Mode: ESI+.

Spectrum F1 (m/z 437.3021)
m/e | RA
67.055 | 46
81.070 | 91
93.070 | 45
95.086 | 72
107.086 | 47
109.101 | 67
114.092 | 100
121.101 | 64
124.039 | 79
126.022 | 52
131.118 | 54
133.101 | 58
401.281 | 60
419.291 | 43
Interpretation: Tentative composition C24H41N2O5+. Another ion of the same compound would help confirm this. Retention 208 s.
Peak formulas, by exact mass: 67.055 C5H7+; 81.070 C6H9+; 93.070 C7H9+; 95.086 C7H11+; 107.086 C8H11+; 109.101 C8H13+; 114.092 C6H12NO+; 124.039 C6H6NO2+; 131.118 C6H15N2O+; 133.101 C10H13+; 401.281 C24H37N2O3+; 419.291 C24H39N2O4+

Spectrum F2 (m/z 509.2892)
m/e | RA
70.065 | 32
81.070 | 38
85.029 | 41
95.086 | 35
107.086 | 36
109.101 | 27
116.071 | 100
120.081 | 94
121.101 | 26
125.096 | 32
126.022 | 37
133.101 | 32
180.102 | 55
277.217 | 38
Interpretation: Ion C23H45N2O8S+, likely [M+H]+ of C23H44N2O8S; structure open. A better scan would help confirm this. Retention 197 s.
Peak formulas, by exact mass: 70.065 C4H8N+; 81.070 C6H9+; 85.029 C4H5O2+; 95.086 C7H11+; 107.086 C8H11+; 109.101 C8H13+; 116.071 C5H10NO2+; 120.081 C8H10N+; 125.096 C8H13O+; 126.022 C2H8NO3S+; 133.101 C10H13+; 180.102 C10H14NO2+; 277.217 C18H29O2+
Possible structures for C23H44N2O8S [M+H]+ (probability): C[N+](C)(C)CC(CC(=O)[O-])OC(=O)CCCCCCCCCCCCC(=O)NCCS(=O)(=O)O (in silico), p=12%; not listed, p=88%

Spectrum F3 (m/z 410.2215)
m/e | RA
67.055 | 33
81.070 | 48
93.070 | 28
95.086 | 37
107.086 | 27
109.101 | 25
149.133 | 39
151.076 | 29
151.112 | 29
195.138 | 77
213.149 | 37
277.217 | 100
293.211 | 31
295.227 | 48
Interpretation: Tentative composition C18H36NO7S+. A better scan would help confirm this. Retention 203 s.
Peak formulas, by exact mass: 67.055 C5H7+; 81.070 C6H9+; 93.070 C7H9+; 95.086 C7H11+; 107.086 C8H11+; 109.101 C8H13+; 149.133 C11H17+; 151.076 C9H11O2+; 151.112 C10H15O+; 195.138 C12H19O2+; 213.149 C12H21O3+

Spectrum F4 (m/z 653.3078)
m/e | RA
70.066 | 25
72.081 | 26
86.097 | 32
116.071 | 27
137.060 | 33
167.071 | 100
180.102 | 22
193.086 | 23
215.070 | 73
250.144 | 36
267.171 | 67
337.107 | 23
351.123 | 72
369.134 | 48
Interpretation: Ranked ion formulas (unconfirmed): C35H45N2O10+ (score 0.26, explains 100%). By mass alone: 167.071 C9H11O3+, 137.060 C8H9O2+, 116.071 C5H10NO2+, 86.097 C5H12N+, 72.081 C4H10N+, 70.066 C4H8N+. Retention 196 s.

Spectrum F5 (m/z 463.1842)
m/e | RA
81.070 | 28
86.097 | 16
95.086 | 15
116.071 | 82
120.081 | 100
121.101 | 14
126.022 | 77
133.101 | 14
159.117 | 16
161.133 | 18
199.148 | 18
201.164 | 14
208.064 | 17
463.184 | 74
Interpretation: [M+Na]+ of C24H28N2O6, probably Diferuloyl putrescine, COc1cc(C=CC(=O)NCCCCNC(=O)C=Cc2ccc(O)c(OC)c2)ccc1O. Likely class: Cinnamic acids and derivatives. Another ion of the same compound would help confirm this. Retention 194 s.
Peak formulas, by exact mass: 81.070 C6H9+; 86.097 C5H12N+; 95.086 C7H11+; 116.071 C5H10NO2+; 120.081 C8H10N+; 133.101 C10H13+; 159.117 C12H15+; 161.133 C12H17+; 199.148 C15H19+; 201.164 C15H21+; 208.064 C13H8N2O+•; 463.184 C24H28N2NaO6+ precursor

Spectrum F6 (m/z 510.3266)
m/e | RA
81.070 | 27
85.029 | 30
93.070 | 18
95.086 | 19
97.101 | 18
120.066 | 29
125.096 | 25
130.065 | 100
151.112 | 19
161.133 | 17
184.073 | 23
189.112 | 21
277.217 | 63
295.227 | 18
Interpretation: Tentative composition C24H48NO10+. A better scan would help confirm this. Retention 206 s.
Peak formulas, by exact mass: 81.070 C6H9+; 85.029 C4H5O2+; 93.070 C7H9+; 95.086 C7H11+; 97.101 C7H13+; 125.096 C8H13O+; 151.112 C10H15O+; 161.133 C12H17+; 184.073 C9H12O4+•; 189.112 C9H17O4+; 277.217 C18H29O2+

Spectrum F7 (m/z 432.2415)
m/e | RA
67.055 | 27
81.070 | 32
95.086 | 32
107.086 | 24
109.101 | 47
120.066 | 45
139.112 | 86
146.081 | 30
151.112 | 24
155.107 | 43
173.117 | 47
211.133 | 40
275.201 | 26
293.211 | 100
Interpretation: Tentative composition C21H38NO6S+. A better scan would help confirm this. Retention 199 s.
Peak formulas, by exact mass: 67.055 C5H7+; 81.070 C6H9+; 95.086 C7H11+; 107.086 C8H11+; 109.101 C8H13+; 120.066 C4H10NO3+; 139.112 C9H15O+; 146.081 C6H12NO3+; 151.112 C10H15O+; 155.107 C9H15O2+; 173.117 C9H17O3+; 211.133 C12H19O3+; 275.201 C18H27O2+; 293.211 C18H29O3+

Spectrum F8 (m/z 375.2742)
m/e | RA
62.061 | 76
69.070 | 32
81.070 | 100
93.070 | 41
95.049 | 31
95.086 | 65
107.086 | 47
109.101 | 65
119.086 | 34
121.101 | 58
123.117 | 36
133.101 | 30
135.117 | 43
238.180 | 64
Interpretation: Ion C20H39O6+, likely [M+H]+ of C20H38O6; structure open. Retention 198 s.
Peak formulas, by exact mass: 69.070 C5H9+; 81.070 C6H9+; 93.070 C7H9+; 95.049 C6H7O+; 95.086 C7H11+; 107.086 C8H11+; 109.101 C8H13+; 119.086 C9H11+; 123.117 C9H15+; 133.101 C10H13+; 135.117 C10H15+

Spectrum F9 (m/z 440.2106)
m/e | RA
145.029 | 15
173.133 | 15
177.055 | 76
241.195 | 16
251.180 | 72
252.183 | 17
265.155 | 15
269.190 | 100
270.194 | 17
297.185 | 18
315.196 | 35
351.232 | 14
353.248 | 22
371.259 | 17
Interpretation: By mass alone: 173.133 C13H17+. Retention 198 s.

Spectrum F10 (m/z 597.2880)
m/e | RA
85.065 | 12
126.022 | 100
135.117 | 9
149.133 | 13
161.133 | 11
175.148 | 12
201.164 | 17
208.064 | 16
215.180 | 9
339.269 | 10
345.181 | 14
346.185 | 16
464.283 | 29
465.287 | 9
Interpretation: Likely Taurochenodeoxycholic acid 3-sulfate, CC(CCC(=O)NCCS(=O)(=O)O)C1CCC2C3C(O)CC4CC(OS(=O)(=O)O)CCC4(C)C3CCC12C or a close isomer (C26H45NO9S2, [M+NH4]+). Likely class: Steroids and steroid derivatives. Retention 195 s.
Peak formulas, by exact mass: 85.065 C5H9O+; 126.022 C2H8NO3S+; 135.117 C10H15+; 149.133 C11H17+; 161.133 C12H17+; 175.148 C13H19+; 201.164 C15H21+; 208.064 C7H14NO4S+; 215.180 C16H23+; 339.269 C24H35O+
Possible structures for C26H45NO9S2 [M+NH4]+ (probability): Taurochenodeoxycholic acid 3-sulfate, CC(CCC(=O)NCCS(=O)(=O)O)C1CCC2C3C(O)CC4CC(OS(=O)(=O)O)CCC4(C)C3CCC12C, p=37%; Taurochenodeoxycholic acid 7-sulfate, CC(CCC(=O)NCCS(=O)(=O)O)C1CCC2C3C(OS(=O)(=O)O)CC4CC(O)CCC4(C)C3CCC12C, p=12%; taurodeoxycholic acid 3-sulfate, CC(CCC(=O)NCCS(=O)(=O)O)C1CCC2C3CCC4CC(OS(=O)(=O)O)CCC4(C)C3CC(O)C12C, p=9%; not listed, p=42%

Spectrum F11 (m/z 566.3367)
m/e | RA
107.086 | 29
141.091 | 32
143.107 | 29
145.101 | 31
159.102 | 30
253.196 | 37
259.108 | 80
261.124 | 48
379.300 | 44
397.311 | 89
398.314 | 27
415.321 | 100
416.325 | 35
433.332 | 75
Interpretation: Tentative composition C27H52NO9S+. Likely class: Steroids and steroid derivatives. Retention 205 s.
Peak formulas, by exact mass: 107.086 C8H11+; 141.091 C8H13O2+; 143.107 C8H15O2+; 145.101 C11H13+; 159.102 C8H15O3+; 253.196 C19H25+

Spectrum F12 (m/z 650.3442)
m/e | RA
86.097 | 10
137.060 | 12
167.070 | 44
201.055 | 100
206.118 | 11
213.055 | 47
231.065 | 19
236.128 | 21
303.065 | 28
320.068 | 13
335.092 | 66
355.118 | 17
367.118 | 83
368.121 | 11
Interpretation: Ranked ion formulas (unconfirmed): C36H48N3O8+ (score 0.22, explains 100%). By mass alone: 137.060 C8H9O2+, 86.097 C5H12N+. Retention 202 s.

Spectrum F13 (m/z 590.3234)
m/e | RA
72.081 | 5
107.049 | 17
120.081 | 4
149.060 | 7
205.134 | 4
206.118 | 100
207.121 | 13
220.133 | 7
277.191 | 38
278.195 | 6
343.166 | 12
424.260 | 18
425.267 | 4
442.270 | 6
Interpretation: Ranked ion formulas (unconfirmed): C34H44N3O6+ (score 0.40, explains 93%). By mass alone: 107.049 C7H7O+, 72.081 C4H10N+. Retention 199 s.

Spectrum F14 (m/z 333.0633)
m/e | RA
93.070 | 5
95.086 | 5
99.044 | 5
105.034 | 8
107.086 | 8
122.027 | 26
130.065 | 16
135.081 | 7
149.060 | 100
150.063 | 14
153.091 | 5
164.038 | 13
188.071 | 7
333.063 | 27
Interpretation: [M+Na]+ of C12H14N4O4S, probably Sulfadimethoxine, COc1cc(NS(=O)(=O)c2ccc(N)cc2)nc(OC)n1. Likely class: Benzene and substituted derivatives. Another ion of the same compound would help confirm this. Retention 196 s.
Peak formulas, by exact mass: 93.070 C7H9+; 95.086 C7H11+; 99.044 C5H7O2+; 105.034 C7H5O+; 107.086 C8H11+; 122.027 C3H8NO2S+; 130.065 C9H8N+; 135.081 C9H11O+; 149.060 C9H9O2+; 153.091 C9H13O2+; 164.038 C5H10NO3S+; 188.071 C11H10NO2+; 333.063 C12H14N4NaO4S+ precursor

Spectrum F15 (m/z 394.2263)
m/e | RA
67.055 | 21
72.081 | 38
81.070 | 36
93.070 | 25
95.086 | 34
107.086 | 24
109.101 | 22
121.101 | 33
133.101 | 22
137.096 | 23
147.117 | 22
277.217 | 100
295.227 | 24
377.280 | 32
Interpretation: Tentative composition C18H36NO6S+. Retention 197 s.
Peak formulas, by exact mass: 67.055 C5H7+; 72.081 C4H10N+; 81.070 C6H9+; 93.070 C7H9+; 95.086 C7H11+; 107.086 C8H11+; 109.101 C8H13+; 133.101 C10H13+; 137.096 C9H13O+; 147.117 C11H15+; 295.227 C18H31O3+

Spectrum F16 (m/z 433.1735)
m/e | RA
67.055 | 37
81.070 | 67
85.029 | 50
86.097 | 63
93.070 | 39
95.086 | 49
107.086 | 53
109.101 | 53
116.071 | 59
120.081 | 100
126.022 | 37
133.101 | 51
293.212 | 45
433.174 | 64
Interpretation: Ion C23H26N2NaO5+, likely [M+Na]+ of C23H26N2O5; structure open. Another ion of the same compound would help confirm this. Retention 193 s.
Peak formulas, by exact mass: 67.055 C5H7+; 81.070 C6H9+; 85.029 C4H5O2+; 86.097 C5H12N+; 93.070 C7H9+; 95.086 C7H11+; 107.086 C8H11+; 109.101 C8H13+; 116.071 C5H10NO2+; 120.081 C8H10N+; 133.101 C10H13+; 433.174 C23H26N2NaO5+ precursor

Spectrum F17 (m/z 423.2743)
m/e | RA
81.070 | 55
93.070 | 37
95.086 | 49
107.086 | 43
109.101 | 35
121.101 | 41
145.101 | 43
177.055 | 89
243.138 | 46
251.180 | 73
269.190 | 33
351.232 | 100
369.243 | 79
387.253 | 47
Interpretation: Tentative composition C24H39O6+. Retention 200 s.
Peak formulas, by exact mass: 81.070 C6H9+; 93.070 C7H9+; 95.086 C7H11+; 107.086 C8H11+; 109.101 C8H13+; 145.101 C11H13+; 177.055 C10H9O3+; 351.232 C24H31O2+; 369.243 C24H33O3+; 387.253 C24H35O4+
Possible structures for C24H38O6 [M+H]+ (probability): CC(C=CC(=O)O)C1CCC2C3C(O)C(O)C4CC(O)CCC4(C)C3CC(O)C12C, p=22%; not listed, p=78%

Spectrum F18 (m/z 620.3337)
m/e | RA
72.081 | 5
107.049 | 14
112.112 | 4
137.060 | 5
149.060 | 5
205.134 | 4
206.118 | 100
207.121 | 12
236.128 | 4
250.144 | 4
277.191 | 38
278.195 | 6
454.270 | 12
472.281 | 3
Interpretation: Ion C35H46N3O7+, likely [M+H]+ of C35H45N3O7; structure open. Retention 199 s.
Peak formulas, by exact mass: 72.081 C4H10N+; 107.049 C7H7O+; 137.060 C8H9O2+; 149.060 C9H9O2+; 206.118 C12H16NO2+; 250.144 C14H20NO3+; 277.191 C16H25N2O2+; 454.270 C26H36N3O4+
Possible structures for C35H45N3O7 [M+H]+ (probability): COc1cc(CCC(=O)NCCCCN(CCCNC(=O)CCc2ccc(O)cc2)C(=O)CCc2ccc(O)cc2)ccc1O (in silico), p=11%; COc1cc(CCC(=O)N(CCCCNC(=O)CCc2ccc(O)cc2)CCCNC(=O)CCc2ccc(O)cc2)ccc1O (in silico), p=3%; not listed, p=86%

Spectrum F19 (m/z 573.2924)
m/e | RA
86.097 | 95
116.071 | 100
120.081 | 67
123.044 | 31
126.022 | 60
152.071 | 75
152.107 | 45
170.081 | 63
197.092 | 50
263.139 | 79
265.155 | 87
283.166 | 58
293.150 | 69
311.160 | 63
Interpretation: Tentative composition C29H41N4O8+. Another ion of the same compound would help confirm this. Retention 204 s.
Peak formulas, by exact mass: 86.097 C5H12N+; 116.071 C5H10NO2+; 120.081 C8H10N+; 123.044 C7H7O2+; 152.071 C8H10NO2+; 152.107 C9H14NO+; 170.081 C8H12NO3+; 197.092 C9H13N2O3+; 263.139 C14H19N2O3+; 265.155 C14H21N2O3+; 283.166 C14H23N2O4+; 293.150 C15H21N2O4+; 311.160 C15H23N2O5+

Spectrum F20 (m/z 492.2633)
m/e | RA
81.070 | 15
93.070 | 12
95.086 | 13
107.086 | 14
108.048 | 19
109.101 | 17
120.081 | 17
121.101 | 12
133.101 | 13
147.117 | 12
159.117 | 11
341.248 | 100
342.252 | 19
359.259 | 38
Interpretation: Ion C23H42NO8S+, likely [M+NH4]+ of C23H38O8S; structure open. Retention 202 s.

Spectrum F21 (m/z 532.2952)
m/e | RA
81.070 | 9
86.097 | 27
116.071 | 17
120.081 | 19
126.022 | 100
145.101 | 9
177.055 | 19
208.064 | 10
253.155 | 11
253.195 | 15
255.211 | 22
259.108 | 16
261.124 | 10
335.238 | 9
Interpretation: Ion C26H46NO8S+, likely [M+H]+ of C26H45NO8S; structure open. A better scan would help confirm this. Retention 197 s.
Peak formulas, by exact mass: 81.070 C6H9+; 86.097 C5H12N+; 116.071 C5H10NO2+; 120.081 C8H10N+; 126.022 C2H8NO3S+; 145.101 C11H13+; 177.055 C10H9O3+; 208.064 C7H14NO4S+; 253.195 C19H25+; 255.211 C19H27+; 335.238 C24H31O+
Possible structures for C26H45NO8S [M+H]+ (probability): CC(CC(O)C(=O)NCCS(=O)(=O)O)C1CC(O)C2C3C(O)CC4CC(O)CCC4(C)C3CCC12C, p=8%; CC(CC(O)C(=O)NCCS(=O)(=O)O)C1CCC2C3C(O)C(O)C4CC(O)CCC4(C)C3CCC12C (in silico), p=7%; not listed, p=85%

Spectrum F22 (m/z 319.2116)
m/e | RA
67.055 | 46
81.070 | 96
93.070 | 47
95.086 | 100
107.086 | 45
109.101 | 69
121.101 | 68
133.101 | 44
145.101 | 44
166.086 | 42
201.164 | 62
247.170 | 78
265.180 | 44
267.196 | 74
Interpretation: Neutral losses: 3 H2O to 265.180. By mass alone: 166.086 C9H12NO2+, 109.101 C8H13+, 107.086 C8H11+, 95.086 C7H11+, 93.070 C7H9+, 81.070 C6H9+, 67.055 C5H7+. Retention 192 s.

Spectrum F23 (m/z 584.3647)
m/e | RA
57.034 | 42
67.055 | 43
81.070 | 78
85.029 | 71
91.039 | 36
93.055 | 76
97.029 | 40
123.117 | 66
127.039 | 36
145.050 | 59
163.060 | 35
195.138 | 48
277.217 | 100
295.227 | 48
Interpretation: Tentative composition C27H54NO12+. Retention 203 s.
Peak formulas, by exact mass: 57.034 C3H5O+; 67.055 C5H7+; 81.070 C6H9+; 85.029 C4H5O2+; 91.039 C3H7O3+; 93.055 C3H9O3+; 97.029 C5H5O2+; 123.117 C9H15+; 127.039 C6H7O3+; 145.050 C6H9O4+; 163.060 C6H11O5+; 195.138 C12H19O2+; 277.217 C18H29O2+; 295.227 C18H31O3+

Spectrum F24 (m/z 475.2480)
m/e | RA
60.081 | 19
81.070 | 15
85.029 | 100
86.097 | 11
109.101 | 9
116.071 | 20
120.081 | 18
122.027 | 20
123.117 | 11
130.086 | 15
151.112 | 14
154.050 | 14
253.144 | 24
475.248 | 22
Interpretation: Ion C22H39N2O7S+, likely [M+H]+ of C22H38N2O7S; structure open. Retention 194 s.
Peak formulas, by exact mass: 60.081 C3H10N+; 81.070 C6H9+; 85.029 C4H5O2+; 86.097 C5H12N+; 109.101 C8H13+; 116.071 C5H10NO2+; 120.081 C8H10N+; 122.027 C3H8NO2S+; 123.117 C9H15+; 130.086 C6H12NO2+; 151.112 C10H15O+; 154.050 C7H8NO3+; 253.144 C14H21O4+; 475.248 C22H39N2O7S+ precursor
Possible structures for C22H38N2O7S [M+H]+ (probability): CCCCCC=CC(CC(=O)OC(CC(=O)[O-])C[N+](C)(C)C)SCC(NC(C)=O)C(=O)O (in silico), p=15%; not listed, p=85%

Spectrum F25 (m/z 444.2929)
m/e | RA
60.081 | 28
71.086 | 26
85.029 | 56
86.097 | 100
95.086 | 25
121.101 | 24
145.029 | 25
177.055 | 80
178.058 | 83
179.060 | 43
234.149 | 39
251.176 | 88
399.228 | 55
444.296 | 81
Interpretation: By mass alone: 95.086 C7H11+, 86.097 C5H12N+, 85.029 C4H5O2+, 71.086 C5H11+, 60.081 C3H10N+. Retention 193 s.

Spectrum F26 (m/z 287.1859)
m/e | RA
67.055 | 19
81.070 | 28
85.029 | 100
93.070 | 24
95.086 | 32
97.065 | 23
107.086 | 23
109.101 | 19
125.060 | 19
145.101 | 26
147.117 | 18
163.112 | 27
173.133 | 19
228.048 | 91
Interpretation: Ion C15H27O5+, likely [M+H]+ of C15H26O5; structure open. A better scan would help confirm this. Retention 202 s.
Peak formulas, by exact mass: 67.055 C5H7+; 81.070 C6H9+; 85.029 C4H5O2+; 93.070 C7H9+; 95.086 C7H11+; 97.065 C6H9O+; 107.086 C8H11+; 109.101 C8H13+; 125.060 C7H9O2+; 145.101 C11H13+; 147.117 C11H15+; 173.133 C13H17+

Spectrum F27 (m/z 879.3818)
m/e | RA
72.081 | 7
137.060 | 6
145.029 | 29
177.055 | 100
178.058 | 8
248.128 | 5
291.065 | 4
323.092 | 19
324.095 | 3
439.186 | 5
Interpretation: By mass alone: 137.060 C8H9O2+, 72.081 C4H10N+. Retention 209 s.

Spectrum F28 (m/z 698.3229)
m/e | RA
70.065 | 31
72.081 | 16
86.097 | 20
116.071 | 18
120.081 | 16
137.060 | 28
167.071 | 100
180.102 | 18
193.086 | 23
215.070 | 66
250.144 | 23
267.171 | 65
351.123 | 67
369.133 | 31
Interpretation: Ion C35H48N5O8S+, likely [M+H]+ of C35H47N5O8S; structure open. A better scan would help confirm this. Retention 193 s.
Peak formulas, by exact mass: 70.065 C4H8N+; 72.081 C4H10N+; 86.097 C5H12N+; 116.071 C5H10NO2+; 120.081 C8H10N+; 137.060 C8H9O2+; 167.071 C9H11O3+; 180.102 C10H14NO2+; 193.086 C11H13O3+; 250.144 C14H20NO3+; 267.171 C14H23N2O3+

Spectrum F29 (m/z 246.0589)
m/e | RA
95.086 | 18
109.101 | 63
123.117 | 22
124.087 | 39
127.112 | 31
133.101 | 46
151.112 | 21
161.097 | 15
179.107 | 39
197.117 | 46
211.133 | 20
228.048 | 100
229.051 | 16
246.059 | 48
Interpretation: Neutral losses: H2O to 228.048. Retention 206 s.

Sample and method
Source: Mus musculus
Instrument: Q Exactive
Run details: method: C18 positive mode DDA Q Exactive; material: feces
Study: Maternal Infant Mouse Antibiotics
Keywords: antibiotics, milk
